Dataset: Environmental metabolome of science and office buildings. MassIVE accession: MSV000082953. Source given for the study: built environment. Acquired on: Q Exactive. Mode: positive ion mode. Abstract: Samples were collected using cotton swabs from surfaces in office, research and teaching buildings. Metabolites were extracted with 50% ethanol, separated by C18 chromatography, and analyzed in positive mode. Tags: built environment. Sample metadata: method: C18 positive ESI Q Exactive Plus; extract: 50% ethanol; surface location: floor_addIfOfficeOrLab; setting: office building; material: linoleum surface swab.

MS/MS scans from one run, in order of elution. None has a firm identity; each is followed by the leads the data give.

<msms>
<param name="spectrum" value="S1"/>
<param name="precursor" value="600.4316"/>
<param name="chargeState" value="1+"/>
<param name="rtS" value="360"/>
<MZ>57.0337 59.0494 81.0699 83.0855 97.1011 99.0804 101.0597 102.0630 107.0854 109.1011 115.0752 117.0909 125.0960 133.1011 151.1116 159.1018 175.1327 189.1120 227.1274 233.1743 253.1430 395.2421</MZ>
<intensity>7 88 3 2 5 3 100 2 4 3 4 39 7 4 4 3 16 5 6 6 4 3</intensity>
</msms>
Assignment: C29H62NO11+; most likely C29H58O11 as [M+NH4]+. No structure assigned. A better scan would help confirm this.
Assigned peaks: m/z 57.0337 C3H5O+; m/z 59.0494 C3H7O+; m/z 97.1011 C7H13+; m/z 101.0597 C5H9O2+; m/z 115.0752 C6H11O2+; m/z 117.0909 C6H13O2+; m/z 125.0960 C8H13O+; m/z 133.1011 C10H13+; m/z 151.1116 C10H15O+; m/z 175.1327 C9H19O3+; m/z 189.1120 C9H17O4+; m/z 227.1274 C12H19O4+; m/z 233.1743 C12H25O4+

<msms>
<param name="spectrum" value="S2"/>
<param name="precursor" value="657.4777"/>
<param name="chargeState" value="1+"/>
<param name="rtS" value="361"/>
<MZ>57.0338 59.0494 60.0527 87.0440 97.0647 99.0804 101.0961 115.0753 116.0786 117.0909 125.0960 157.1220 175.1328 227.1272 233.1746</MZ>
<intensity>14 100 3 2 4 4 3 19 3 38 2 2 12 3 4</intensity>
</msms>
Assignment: Likely PPG (11), CC(O)COC(C)COC(C)COC(C)COC(C)COC(C)COC(C)COC(C)COC(C)COC(C)COC(C)CO (C33H68O12, [M+H]+). Class: Organooxygen compounds.
Structure candidates for C33H68O12 [M+H]+, most likely first: PPG (11), CC(O)COC(C)COC(C)COC(C)COC(C)COC(C)COC(C)COC(C)COC(C)COC(C)COC(C)CO: 73%; something else: 27%
Assigned peaks: m/z 57.0338 C3H5O+; m/z 59.0494 C3H7O+; m/z 97.0647 C6H9O+; m/z 99.0804 C6H11O+; m/z 115.0753 C6H11O2+; m/z 117.0909 C6H13O2+; m/z 175.1328 C9H19O3+

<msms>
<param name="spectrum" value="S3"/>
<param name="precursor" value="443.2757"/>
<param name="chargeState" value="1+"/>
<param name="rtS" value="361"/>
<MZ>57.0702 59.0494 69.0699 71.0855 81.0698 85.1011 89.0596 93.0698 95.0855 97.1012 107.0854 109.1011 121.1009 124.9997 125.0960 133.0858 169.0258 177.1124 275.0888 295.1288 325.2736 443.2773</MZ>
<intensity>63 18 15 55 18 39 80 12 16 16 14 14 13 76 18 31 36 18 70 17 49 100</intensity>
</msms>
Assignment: Tentatively CCCCCCCCCCCCOCCOCCOCCOCCOP(=O)(O)O or a related isomer (C20H43O8P, [M+H]+). Class: Organic phosphoric acids and derivatives.
Structure candidates for C20H43O8P [M+H]+, most likely first: CCCCCCCCCCCCOCCOCCOCCOCCOP(=O)(O)O: 58%; something else: 42%
Assigned peaks: m/z 57.0702 C4H9+; m/z 59.0494 C3H7O+; m/z 69.0699 C5H9+; m/z 71.0855 C5H11+; m/z 81.0698 C6H9+; m/z 85.1011 C6H13+; m/z 89.0596 C4H9O2+; m/z 93.0698 C7H9+; m/z 95.0855 C7H11+; m/z 97.1012 C7H13+; m/z 107.0854 C8H11+; m/z 109.1011 C8H13+; m/z 121.1009 C9H13+; m/z 124.9997 C2H6O4P+; m/z 125.0960 C8H13O+; m/z 133.0858 C6H13O3+; m/z 169.0258 C4H10O5P+; m/z 177.1124 C8H17O4+; m/z 275.0888 C8H20O8P+; m/z 443.2773 C20H44O8P+ (precursor)

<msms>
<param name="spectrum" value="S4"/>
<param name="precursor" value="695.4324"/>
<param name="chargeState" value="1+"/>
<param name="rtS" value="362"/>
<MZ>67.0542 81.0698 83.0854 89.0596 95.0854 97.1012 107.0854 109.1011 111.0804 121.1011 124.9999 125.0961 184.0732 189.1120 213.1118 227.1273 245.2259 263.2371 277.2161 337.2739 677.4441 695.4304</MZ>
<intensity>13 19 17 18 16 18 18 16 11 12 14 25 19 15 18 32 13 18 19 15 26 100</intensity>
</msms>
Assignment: Small ions: 125.0961 C8H13O+, 121.1011 C9H13+, 111.0804 C7H11O+, 109.1011 C8H13+, 107.0854 C8H11+, 97.1012 C7H13+, 95.0854 C7H11+, 89.0596 C4H9O2+, 83.0854 C6H11+, 81.0698 C6H9+, 67.0542 C5H7+. No formula scored well. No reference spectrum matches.

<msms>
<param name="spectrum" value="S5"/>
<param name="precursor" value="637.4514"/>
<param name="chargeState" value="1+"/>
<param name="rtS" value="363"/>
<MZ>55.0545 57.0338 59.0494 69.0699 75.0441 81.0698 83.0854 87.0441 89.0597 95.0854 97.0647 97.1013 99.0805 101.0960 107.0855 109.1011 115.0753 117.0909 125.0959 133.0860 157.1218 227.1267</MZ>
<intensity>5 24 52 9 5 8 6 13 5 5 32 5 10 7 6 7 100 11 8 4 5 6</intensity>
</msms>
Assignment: Candidate ion formulas, none certain: C33H65O11+ (96% of fragment height). If right, neutral C33H64O11, [M+H]+. Assuming C33H65O11+: main product ions: 227.1267 C12H19O4+, 157.1218 C9H17O2+, 133.0860 C6H13O3+, 125.0959 C8H13O+, 117.0909 C6H13O2+, 115.0753 C6H11O2+, 109.1011 C8H13+, 107.0855 C8H11+, 101.0960 C6H13O+, 99.0805 C6H11O+, 97.1013 C7H13+, 97.0647 C6H9O+, 95.0854 C7H11+, 89.0597 C4H9O2+, 87.0441 C4H7O2+, 83.0854 C6H11+, 81.0698 C6H9+, 75.0441 C3H7O2+, 69.0699 C5H9+, 59.0494 C3H7O+, 57.0338 C3H5O+, 55.0545 C4H7+. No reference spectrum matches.

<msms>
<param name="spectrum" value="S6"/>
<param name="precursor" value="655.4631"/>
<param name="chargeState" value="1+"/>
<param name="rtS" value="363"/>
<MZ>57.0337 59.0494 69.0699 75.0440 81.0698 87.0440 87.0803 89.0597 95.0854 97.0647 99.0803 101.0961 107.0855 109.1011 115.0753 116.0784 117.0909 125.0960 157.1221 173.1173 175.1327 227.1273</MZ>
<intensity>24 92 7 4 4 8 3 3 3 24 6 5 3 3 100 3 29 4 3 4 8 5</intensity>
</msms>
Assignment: Ion formula probably C33H67O12+. Another ion of the same compound would help confirm this.
Assigned peaks: m/z 57.0337 C3H5O+; m/z 59.0494 C3H7O+; m/z 69.0699 C5H9+; m/z 87.0440 C4H7O2+; m/z 97.0647 C6H9O+; m/z 99.0803 C6H11O+; m/z 101.0961 C6H13O+; m/z 115.0753 C6H11O2+; m/z 117.0909 C6H13O2+; m/z 175.1327 C9H19O3+; m/z 227.1273 C12H19O4+

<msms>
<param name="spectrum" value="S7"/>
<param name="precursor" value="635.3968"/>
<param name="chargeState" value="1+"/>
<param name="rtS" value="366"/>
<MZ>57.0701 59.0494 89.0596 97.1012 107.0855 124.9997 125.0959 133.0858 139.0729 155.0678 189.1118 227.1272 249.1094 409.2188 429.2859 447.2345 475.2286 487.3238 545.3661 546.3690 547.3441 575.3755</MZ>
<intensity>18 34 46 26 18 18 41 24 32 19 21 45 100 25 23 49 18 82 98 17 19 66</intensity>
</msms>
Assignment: Mass differences fit C2H4O2 to 575.3755. Small ions: 133.0858 C6H13O3+, 125.0959 C8H13O+, 107.0855 C8H11+, 97.1012 C7H13+, 89.0596 C4H9O2+, 59.0494 C3H7O+, 57.0701 C4H9+. No formula scored well. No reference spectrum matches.

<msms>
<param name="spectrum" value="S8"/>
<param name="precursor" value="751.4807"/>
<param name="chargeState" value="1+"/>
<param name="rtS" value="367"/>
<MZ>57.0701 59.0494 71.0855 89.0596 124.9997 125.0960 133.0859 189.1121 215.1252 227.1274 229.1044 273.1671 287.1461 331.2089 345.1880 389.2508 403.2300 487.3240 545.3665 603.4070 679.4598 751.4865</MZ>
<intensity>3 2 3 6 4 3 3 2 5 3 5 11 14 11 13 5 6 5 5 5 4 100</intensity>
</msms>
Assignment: Small ions: 133.0859 C6H13O3+, 125.0960 C8H13O+, 89.0596 C4H9O2+, 71.0855 C5H11+, 59.0494 C3H7O+, 57.0701 C4H9+. No formula scored well. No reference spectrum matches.

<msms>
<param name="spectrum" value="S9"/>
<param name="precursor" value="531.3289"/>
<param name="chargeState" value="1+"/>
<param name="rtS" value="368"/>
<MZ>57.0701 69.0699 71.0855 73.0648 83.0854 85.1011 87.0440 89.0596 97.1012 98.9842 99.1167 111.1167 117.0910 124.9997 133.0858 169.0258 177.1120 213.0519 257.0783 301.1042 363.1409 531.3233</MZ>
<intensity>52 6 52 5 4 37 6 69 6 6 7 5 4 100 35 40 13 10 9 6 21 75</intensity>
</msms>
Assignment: Small ions: 133.0858 C6H13O3+, 99.1167 C7H15+, 97.1012 C7H13+, 89.0596 C4H9O2+, 87.0440 C4H7O2+, 85.1011 C6H13+, 73.0648 C4H9O+, 71.0855 C5H11+, 69.0699 C5H9+, 57.0701 C4H9+. Candidate ion formulas, none certain: C29H48NaO7+ (100% of fragment height). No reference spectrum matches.

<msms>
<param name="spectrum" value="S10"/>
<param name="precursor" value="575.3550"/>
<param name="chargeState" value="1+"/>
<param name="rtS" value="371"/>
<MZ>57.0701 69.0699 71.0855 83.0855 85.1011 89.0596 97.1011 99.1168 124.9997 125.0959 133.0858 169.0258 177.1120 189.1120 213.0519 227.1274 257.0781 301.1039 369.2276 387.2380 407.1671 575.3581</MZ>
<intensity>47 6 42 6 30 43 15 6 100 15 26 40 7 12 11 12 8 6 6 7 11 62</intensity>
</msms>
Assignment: Small ions: 133.0858 C6H13O3+, 125.0959 C8H13O+, 99.1168 C7H15+, 97.1011 C7H13+, 89.0596 C4H9O2+, 85.1011 C6H13+, 83.0855 C6H11+, 71.0855 C5H11+, 69.0699 C5H9+, 57.0701 C4H9+. Candidate ion formulas, none certain: C31H52NaO8+ (100% of fragment height); C28H56KO9+ (94% of fragment height); C26H56O11P+ (94% of fragment height). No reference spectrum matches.

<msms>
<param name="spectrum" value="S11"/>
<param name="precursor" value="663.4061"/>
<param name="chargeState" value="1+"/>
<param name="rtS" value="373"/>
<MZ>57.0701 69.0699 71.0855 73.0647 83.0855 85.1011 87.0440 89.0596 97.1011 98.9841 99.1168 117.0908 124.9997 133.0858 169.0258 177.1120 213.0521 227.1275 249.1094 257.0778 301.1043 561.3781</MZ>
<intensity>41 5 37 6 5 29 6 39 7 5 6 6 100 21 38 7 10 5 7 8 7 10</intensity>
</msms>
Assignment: Tentatively CCCCCCCCCCCCOCCOCCOCCOCCOCCOCCOCCOCCOCCOP(=O)(O)O or a related isomer (C30H63O13P, [M+H]+). Class: Organic phosphoric acids and derivatives.
Structure candidates for C30H63O13P [M+H]+, most likely first: CCCCCCCCCCCCOCCOCCOCCOCCOCCOCCOCCOCCOCCOP(=O)(O)O: 52%; something else: 48%
Assigned peaks: m/z 57.0701 C4H9+; m/z 69.0699 C5H9+; m/z 71.0855 C5H11+; m/z 73.0647 C4H9O+; m/z 83.0855 C6H11+; m/z 85.1011 C6H13+; m/z 87.0440 C4H7O2+; m/z 89.0596 C4H9O2+; m/z 97.1011 C7H13+; m/z 98.9841 H4O4P+; m/z 99.1168 C7H15+; m/z 117.0908 C6H13O2+; m/z 124.9997 C2H6O4P+; m/z 133.0858 C6H13O3+; m/z 169.0258 C4H10O5P+; m/z 177.1120 C8H17O4+; m/z 213.0521 C6H14O6P+; m/z 227.1275 C12H19O4+; m/z 257.0778 C8H18O7P+; m/z 301.1043 C10H22O8P+

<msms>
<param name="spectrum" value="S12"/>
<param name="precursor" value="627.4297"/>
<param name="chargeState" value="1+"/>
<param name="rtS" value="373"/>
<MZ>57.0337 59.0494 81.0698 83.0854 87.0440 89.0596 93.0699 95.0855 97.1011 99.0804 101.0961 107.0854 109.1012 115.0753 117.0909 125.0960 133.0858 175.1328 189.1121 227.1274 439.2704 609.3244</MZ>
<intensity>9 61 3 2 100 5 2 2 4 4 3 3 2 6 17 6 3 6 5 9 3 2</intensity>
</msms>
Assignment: Ion formula probably C31H63O12+. Another ion of the same compound would help confirm this.
Assigned peaks: m/z 57.0337 C3H5O+; m/z 59.0494 C3H7O+; m/z 87.0440 C4H7O2+; m/z 89.0596 C4H9O2+; m/z 97.1011 C7H13+; m/z 115.0753 C6H11O2+; m/z 117.0909 C6H13O2+; m/z 125.0960 C8H13O+; m/z 175.1328 C9H19O3+; m/z 189.1121 C9H17O4+; m/z 227.1274 C12H19O4+

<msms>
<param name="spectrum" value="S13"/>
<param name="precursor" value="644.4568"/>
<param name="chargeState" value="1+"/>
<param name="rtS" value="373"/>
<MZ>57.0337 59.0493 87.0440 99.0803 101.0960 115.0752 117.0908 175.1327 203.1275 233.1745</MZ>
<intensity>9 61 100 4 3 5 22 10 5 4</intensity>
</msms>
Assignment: C31H66NO12+; most likely C31H62O12 as [M+NH4]+. No structure assigned.
Assigned peaks: m/z 57.0337 C3H5O+; m/z 59.0493 C3H7O+; m/z 87.0440 C4H7O2+; m/z 115.0752 C6H11O2+; m/z 117.0908 C6H13O2+; m/z 175.1327 C9H19O3+; m/z 203.1275 C10H19O4+

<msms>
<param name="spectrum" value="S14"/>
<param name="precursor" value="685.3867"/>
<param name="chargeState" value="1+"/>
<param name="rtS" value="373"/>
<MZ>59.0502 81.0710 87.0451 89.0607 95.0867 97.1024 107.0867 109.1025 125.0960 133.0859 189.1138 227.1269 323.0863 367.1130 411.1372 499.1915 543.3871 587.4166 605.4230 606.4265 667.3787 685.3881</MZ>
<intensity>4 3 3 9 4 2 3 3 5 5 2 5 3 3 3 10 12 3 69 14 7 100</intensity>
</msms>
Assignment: C30H63NaO13P+; most likely C30H63O13P as [M+Na]+. No structure assigned. Class: Organic phosphoric acids and derivatives. Another ion of the same compound would help confirm this.
Assigned peaks: m/z 125.0960 C8H13O+; m/z 133.0859 C6H13O3+; m/z 227.1269 C12H19O4+; m/z 367.1130 C12H25NaO9P+; m/z 499.1915 C18H37NaO12P+; m/z 543.3871 C28H56NaO8+; m/z 605.4230 C30H62NaO10+; m/z 667.3787 C30H61NaO12P+; m/z 685.3881 C30H63NaO13P+ (precursor)

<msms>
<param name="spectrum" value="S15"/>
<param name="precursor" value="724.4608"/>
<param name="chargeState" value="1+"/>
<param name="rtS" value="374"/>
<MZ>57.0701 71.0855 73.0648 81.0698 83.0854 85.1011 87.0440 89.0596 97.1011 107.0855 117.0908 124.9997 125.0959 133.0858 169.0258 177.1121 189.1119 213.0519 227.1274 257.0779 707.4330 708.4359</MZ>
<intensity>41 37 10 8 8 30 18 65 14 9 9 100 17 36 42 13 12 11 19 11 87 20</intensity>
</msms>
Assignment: Mass differences fit NH3 to 707.4330. Small ions: 133.0858 C6H13O3+, 125.0959 C8H13O+, 117.0908 C6H13O2+, 107.0855 C8H11+, 97.1011 C7H13+, 89.0596 C4H9O2+, 87.0440 C4H7O2+, 85.1011 C6H13+, 83.0854 C6H11+, 81.0698 C6H9+, 73.0648 C4H9O+, 71.0855 C5H11+, 57.0701 C4H9+. Candidate ion formulas, none certain: C32H71NO14P+ (96% of fragment height); C37H67NNaO11+ (96% of fragment height). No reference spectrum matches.

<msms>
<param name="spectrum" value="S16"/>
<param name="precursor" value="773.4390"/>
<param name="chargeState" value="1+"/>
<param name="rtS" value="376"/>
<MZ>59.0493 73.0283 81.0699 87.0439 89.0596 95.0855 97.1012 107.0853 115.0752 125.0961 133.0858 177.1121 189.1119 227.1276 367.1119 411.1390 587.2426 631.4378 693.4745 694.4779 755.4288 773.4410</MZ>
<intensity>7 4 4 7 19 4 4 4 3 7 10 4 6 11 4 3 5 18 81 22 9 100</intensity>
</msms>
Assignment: Mass differences fit H2O to 755.4288, HPO3 to 693.4745. Small ions: 133.0858 C6H13O3+, 125.0961 C8H13O+, 89.0596 C4H9O2+, 87.0439 C4H7O2+, 73.0283 C3H5O2+, 59.0493 C3H7O+. No formula scored well. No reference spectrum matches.

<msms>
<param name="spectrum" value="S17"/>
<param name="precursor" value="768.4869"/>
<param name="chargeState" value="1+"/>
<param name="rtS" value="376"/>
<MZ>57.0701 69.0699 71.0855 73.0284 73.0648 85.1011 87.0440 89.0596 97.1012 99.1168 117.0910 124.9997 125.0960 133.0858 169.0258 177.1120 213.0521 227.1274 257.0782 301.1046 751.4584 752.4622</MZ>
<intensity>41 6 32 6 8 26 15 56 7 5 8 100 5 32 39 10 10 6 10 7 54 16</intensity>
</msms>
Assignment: Small ions: 133.0858 C6H13O3+, 125.0960 C8H13O+, 117.0910 C6H13O2+, 97.1012 C7H13+, 89.0596 C4H9O2+, 87.0440 C4H7O2+, 85.1011 C6H13+, 73.0648 C4H9O+, 73.0284 C3H5O2+, 71.0855 C5H11+, 69.0699 C5H9+, 57.0701 C4H9+. No formula scored well. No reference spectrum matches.

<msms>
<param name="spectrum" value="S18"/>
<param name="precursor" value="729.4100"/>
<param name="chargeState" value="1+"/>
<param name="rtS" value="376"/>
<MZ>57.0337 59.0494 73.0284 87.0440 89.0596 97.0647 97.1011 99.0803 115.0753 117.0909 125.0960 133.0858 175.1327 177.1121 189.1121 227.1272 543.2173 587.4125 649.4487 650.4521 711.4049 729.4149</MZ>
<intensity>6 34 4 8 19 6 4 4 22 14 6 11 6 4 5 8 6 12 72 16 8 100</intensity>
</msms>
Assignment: Small ions: 133.0858 C6H13O3+, 125.0960 C8H13O+, 117.0909 C6H13O2+, 115.0753 C6H11O2+, 97.0647 C6H9O+, 89.0596 C4H9O2+, 87.0440 C4H7O2+, 73.0284 C3H5O2+, 59.0494 C3H7O+, 57.0337 C3H5O+. No formula scored well. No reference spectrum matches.

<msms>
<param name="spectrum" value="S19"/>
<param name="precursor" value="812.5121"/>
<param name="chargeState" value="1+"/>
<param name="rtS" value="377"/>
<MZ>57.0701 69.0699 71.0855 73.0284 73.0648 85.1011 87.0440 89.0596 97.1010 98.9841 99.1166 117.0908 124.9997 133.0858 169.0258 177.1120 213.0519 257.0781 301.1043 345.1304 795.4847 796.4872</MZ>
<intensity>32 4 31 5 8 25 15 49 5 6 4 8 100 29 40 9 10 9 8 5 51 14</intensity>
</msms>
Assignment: Mass differences fit NH3 to 795.4847. Small ions: 133.0858 C6H13O3+, 117.0908 C6H13O2+, 89.0596 C4H9O2+, 87.0440 C4H7O2+, 85.1011 C6H13+, 73.0648 C4H9O+, 73.0284 C3H5O2+, 71.0855 C5H11+, 57.0701 C4H9+. No formula scored well. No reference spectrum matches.

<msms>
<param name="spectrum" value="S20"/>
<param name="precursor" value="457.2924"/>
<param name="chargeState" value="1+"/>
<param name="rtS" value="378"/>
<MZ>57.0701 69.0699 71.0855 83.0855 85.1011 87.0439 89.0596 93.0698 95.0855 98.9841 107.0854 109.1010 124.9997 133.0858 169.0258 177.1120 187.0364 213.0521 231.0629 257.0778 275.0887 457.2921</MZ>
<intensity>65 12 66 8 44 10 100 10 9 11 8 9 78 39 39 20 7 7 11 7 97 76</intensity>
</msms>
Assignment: Tentatively CCCCCCCCCCCCCOCCOCCOCCOCCOP(=O)(O)O or a related isomer (C21H45O8P, [M+H]+).
Structure candidates for C21H45O8P [M+H]+, most likely first: CCCCCCCCCCCCCOCCOCCOCCOCCOP(=O)(O)O: 32%; CC(C)CCCCCCCCCCOCCOCCOCCOCCOP(=O)(O)O (in silico): 3%; something else: 65%
Assigned peaks: m/z 57.0701 C4H9+; m/z 69.0699 C5H9+; m/z 71.0855 C5H11+; m/z 83.0855 C6H11+; m/z 85.1011 C6H13+; m/z 87.0439 C4H7O2+; m/z 89.0596 C4H9O2+; m/z 93.0698 C7H9+; m/z 95.0855 C7H11+; m/z 98.9841 H4O4P+; m/z 107.0854 C8H11+; m/z 109.1010 C8H13+; m/z 124.9997 C2H6O4P+; m/z 133.0858 C6H13O3+; m/z 169.0258 C4H10O5P+; m/z 177.1120 C8H17O4+; m/z 187.0364 C4H12O6P+; m/z 213.0521 C6H14O6P+; m/z 231.0629 C6H16O7P+; m/z 257.0778 C8H18O7P+; m/z 275.0887 C8H20O8P+; m/z 457.2921 C21H46O8P+ (precursor)

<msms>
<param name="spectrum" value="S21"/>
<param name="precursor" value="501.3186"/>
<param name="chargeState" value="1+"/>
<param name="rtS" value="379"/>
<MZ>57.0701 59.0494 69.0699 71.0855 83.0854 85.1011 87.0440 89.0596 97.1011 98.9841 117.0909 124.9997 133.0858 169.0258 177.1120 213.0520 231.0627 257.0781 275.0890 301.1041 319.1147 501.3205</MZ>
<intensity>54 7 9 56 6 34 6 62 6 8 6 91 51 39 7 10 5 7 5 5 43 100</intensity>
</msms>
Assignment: Tentatively CCCCCCCCCCCCCOCCOCCOCCOCCOCCOP(=O)(O)O or a related isomer (C23H49O9P, [M+H]+). Class: Organic phosphoric acids and derivatives.
Structure candidates for C23H49O9P [M+H]+, most likely first: CCCCCCCCCCCCCOCCOCCOCCOCCOCCOP(=O)(O)O: 21%; something else: 79%
Assigned peaks: m/z 57.0701 C4H9+; m/z 59.0494 C3H7O+; m/z 69.0699 C5H9+; m/z 71.0855 C5H11+; m/z 83.0854 C6H11+; m/z 85.1011 C6H13+; m/z 87.0440 C4H7O2+; m/z 89.0596 C4H9O2+; m/z 97.1011 C7H13+; m/z 98.9841 H4O4P+; m/z 117.0909 C6H13O2+; m/z 124.9997 C2H6O4P+; m/z 133.0858 C6H13O3+; m/z 169.0258 C4H10O5P+; m/z 177.1120 C8H17O4+; m/z 213.0520 C6H14O6P+; m/z 231.0627 C6H16O7P+; m/z 257.0781 C8H18O7P+; m/z 275.0890 C8H20O8P+; m/z 301.1041 C10H22O8P+; m/z 319.1147 C10H24O9P+; m/z 501.3205 C23H50O9P+ (precursor)

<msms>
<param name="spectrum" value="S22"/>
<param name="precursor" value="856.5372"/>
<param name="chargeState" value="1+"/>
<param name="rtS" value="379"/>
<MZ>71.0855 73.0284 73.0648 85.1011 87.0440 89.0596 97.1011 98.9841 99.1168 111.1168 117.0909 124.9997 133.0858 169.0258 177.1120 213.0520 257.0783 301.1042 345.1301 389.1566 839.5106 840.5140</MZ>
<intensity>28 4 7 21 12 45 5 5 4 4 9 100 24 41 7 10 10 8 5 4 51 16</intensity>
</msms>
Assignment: Mass differences fit NH3 to 839.5106. Small ions: 133.0858 C6H13O3+, 117.0909 C6H13O2+, 89.0596 C4H9O2+, 87.0440 C4H7O2+, 85.1011 C6H13+, 73.0648 C4H9O+, 71.0855 C5H11+. No formula scored well. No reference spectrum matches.
